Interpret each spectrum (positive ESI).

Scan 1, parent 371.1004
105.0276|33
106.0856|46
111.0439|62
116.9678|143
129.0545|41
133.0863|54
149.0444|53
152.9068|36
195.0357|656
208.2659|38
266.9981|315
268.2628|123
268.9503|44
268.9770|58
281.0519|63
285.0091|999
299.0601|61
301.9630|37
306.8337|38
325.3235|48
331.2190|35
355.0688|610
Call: Reads as siloxane background ion. Observed at 2401 s.

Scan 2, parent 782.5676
183.9636|999 "C2H3NO7P+"
542.4756|103 "C32H64NO5+"
597.6885|53
599.5589|143 "C37H75O5+"
641.6397|235
722.6662|69
723.6022|517
764.6736|269
Call: Likely the lipid PC 36:4 (C44H80NO8P, [M+H]+). Observed at 2408 s.

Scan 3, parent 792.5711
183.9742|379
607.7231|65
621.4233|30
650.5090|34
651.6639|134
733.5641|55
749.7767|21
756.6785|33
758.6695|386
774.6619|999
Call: Tentative composition C42H83NO10P+. Some main peaks are unassigned, so the spectrum may be mixed. Observed at 2411 s.

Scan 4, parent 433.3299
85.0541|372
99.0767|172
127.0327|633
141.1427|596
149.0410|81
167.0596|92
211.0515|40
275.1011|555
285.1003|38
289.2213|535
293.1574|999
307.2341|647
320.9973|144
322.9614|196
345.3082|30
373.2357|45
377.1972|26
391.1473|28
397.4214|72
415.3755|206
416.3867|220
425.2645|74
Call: Tentative composition C27H45O4+. This scan alone may not settle the call. Some main peaks are unassigned, so the spectrum may be mixed. Observed at 2412 s.

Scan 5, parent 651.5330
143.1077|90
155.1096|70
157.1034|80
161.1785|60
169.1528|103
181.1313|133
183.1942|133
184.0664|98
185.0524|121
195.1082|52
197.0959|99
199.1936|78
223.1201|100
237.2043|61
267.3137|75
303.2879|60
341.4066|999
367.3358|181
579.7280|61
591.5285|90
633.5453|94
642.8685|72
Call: Composition C43H71O4+; not identified further. This scan alone may not settle the call. Some main peaks are unassigned, so the spectrum may be mixed. Observed at 2418 s.

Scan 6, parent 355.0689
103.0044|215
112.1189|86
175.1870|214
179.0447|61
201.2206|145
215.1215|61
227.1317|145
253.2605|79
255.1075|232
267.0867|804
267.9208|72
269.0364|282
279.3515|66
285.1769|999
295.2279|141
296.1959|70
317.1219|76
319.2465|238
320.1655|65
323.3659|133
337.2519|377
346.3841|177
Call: Reads as siloxane background ion. This scan alone may not settle the call. Observed at 2420 s.

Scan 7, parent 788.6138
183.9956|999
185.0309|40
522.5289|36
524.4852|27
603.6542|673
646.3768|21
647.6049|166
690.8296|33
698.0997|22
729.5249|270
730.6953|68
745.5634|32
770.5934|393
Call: Tentative composition C44H87NO8P+. Observed at 2424 s.

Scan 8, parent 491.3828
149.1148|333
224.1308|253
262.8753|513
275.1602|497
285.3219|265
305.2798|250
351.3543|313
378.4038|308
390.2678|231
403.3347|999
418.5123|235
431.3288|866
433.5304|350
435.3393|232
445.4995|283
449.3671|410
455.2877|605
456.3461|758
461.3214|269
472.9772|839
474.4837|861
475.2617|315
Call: Tentative composition C29H51N2O4+. Some main peaks are unassigned, so the spectrum may be mixed. Observed at 2429 s.

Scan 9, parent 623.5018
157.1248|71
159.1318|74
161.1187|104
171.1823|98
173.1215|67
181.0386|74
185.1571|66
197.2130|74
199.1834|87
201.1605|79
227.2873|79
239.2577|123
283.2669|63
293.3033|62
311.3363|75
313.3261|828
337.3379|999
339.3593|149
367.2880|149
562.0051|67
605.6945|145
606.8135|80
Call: Composition C41H67O4+; not identified further. This scan alone may not settle the call. Some main peaks are unassigned, so the spectrum may be mixed. Observed at 2444 s.

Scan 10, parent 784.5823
183.9801|999
184.9690|27
392.3179|34
599.5599|277 "C37H75O5+"
601.6583|44
643.5885|168
724.5635|25
725.6136|152
726.6570|31
752.6562|31
766.6382|359
767.6755|64
Call: Likely the lipid PC 36:3 (C44H82NO8P, [M+H]+). Observed at 2456 s.

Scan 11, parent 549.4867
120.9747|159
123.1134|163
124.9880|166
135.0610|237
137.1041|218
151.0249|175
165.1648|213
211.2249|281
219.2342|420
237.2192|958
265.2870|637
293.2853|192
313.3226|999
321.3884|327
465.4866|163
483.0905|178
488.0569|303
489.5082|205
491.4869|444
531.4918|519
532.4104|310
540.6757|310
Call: Tentative composition C35H65O4+. Observed at 2468 s.

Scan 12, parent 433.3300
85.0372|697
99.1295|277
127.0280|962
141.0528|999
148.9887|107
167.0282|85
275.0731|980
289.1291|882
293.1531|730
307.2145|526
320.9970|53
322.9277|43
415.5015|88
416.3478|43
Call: Tentative composition C27H45O4+. This scan alone may not settle the call. Some main peaks are unassigned, so the spectrum may be mixed. Observed at 2471 s.

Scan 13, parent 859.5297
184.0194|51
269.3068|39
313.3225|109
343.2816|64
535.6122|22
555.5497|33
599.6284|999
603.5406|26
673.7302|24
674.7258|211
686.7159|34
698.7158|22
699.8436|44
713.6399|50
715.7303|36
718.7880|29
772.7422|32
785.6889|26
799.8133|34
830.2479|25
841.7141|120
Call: Tentative composition C50H76NaO10+. Some main peaks are unassigned, so the spectrum may be mixed. Observed at 2476 s.

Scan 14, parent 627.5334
91.0538|258 "C7H7+"
93.0696|171 "C7H9+"
95.0850|363 "C7H11+"
102.9131|64
105.0697|190 "C8H9+"
109.1007|240 "C8H13+"
119.0852|227 "C9H11+"
121.1011|74 "C9H13+"
123.1168|117 "C9H15+"
131.0860|107 "C10H11+"
133.0852|122
133.1011|159 "C10H13+"
161.1320|90 "C12H17+"
182.1071|66
203.1797|217 "C15H23+"
253.8669|61
324.3674|61
341.3041|999 "C21H41O3+"
395.3120|62
469.7468|76
623.4376|60
627.5323|327 "C41H71O4+ precursor"
Call: Likely formula C41H72O5 ([M+H-H2O]+, ion C41H71O4+). Likely class: Glycerolipids. Observed at 2476 s.

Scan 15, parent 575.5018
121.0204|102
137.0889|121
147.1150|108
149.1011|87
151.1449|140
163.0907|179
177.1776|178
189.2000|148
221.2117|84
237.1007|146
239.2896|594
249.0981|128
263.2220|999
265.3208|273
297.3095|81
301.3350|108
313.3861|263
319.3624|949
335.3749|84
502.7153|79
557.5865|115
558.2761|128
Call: Tentative composition C37H67O4+. Some main peaks are unassigned, so the spectrum may be mixed. Observed at 2482 s.

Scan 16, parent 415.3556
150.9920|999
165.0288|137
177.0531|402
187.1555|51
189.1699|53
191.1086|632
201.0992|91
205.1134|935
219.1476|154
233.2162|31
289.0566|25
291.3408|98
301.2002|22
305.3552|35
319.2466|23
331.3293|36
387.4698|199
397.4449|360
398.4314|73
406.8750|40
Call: Composition C28H47O2+; not identified further. This scan alone may not settle the call. Some main peaks are unassigned, so the spectrum may be mixed. Observed at 2484 s.

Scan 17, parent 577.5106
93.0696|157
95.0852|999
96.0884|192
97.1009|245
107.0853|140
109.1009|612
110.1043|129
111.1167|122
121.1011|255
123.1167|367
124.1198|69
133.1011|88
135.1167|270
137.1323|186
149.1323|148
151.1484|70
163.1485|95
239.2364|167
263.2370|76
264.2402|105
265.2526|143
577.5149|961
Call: Small ions: 163.1485 C12H19+, 151.1484 C11H19+, 149.1323 C11H17+, 137.1323 C10H17+, 135.1167 C10H15+, 133.1011 C10H13+, 123.1167 C9H15+, 121.1011 C9H13+, 111.1167 C8H15+, 109.1009 C8H13+, 107.0853 C8H11+, 97.1009 C7H13+, 95.0852 C7H11+, 93.0696 C7H9+. No confident formula. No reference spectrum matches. Observed at 2526 s.

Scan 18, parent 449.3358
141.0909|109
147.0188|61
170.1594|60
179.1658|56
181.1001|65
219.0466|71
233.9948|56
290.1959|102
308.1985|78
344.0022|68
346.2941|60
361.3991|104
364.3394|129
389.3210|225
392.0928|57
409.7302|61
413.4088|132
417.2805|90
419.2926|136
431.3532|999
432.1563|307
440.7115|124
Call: Tentative composition C26H45N2O4+. Some main peaks are unassigned, so the spectrum may be mixed. Observed at 2562 s.

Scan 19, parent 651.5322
140.9685|70
153.0344|66
159.0981|64
171.1807|132
182.9484|72
199.0890|123
213.1295|82
215.0589|61
239.2960|106
253.2077|71
267.2110|86 "C20H27+"
293.2386|62
311.3321|64 "C21H43O+"
325.3778|97
341.2675|999 "C20H37O4+"
367.3249|143
369.3638|77
381.2253|68
467.5418|62
527.4568|62
595.4276|86
633.8676|120
Call: Likely formula C43H72O5 ([M+H-H2O]+, ion C43H71O4+). Likely class: Glycerolipids. This scan alone may not settle the call. Observed at 2566 s.

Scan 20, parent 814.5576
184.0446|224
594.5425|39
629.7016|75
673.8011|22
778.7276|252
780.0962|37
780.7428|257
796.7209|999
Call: Tentative composition C44H81NO10P+. Some main peaks are unassigned, so the spectrum may be mixed. Observed at 2582 s.

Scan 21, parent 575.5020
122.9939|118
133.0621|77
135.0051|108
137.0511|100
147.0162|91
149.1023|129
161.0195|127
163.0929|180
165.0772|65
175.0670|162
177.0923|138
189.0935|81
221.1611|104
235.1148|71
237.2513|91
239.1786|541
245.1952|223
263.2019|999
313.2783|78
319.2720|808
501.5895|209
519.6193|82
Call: Composition C37H67O4+; not identified further. This scan alone may not settle the call. Observed at 2601 s.

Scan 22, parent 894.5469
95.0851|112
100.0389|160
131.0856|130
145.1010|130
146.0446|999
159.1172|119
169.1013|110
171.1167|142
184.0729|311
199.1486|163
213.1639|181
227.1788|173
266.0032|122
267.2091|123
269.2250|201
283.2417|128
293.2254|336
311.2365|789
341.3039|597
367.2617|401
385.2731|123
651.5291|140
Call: Small ions: 171.1167 C13H15+, 169.1013 C13H13+, 159.1172 C12H15+, 145.1010 C11H13+, 131.0856 C10H11+, 100.0389 C4H6NO2+, 95.0851 C7H11+. No confident formula. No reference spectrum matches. Observed at 2605 s.

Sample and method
Source: Papio anubis
Acquired on: LTQ Orbitrap Velos (Thermo Scientific)
Material: fetal cardiac tissue
Study: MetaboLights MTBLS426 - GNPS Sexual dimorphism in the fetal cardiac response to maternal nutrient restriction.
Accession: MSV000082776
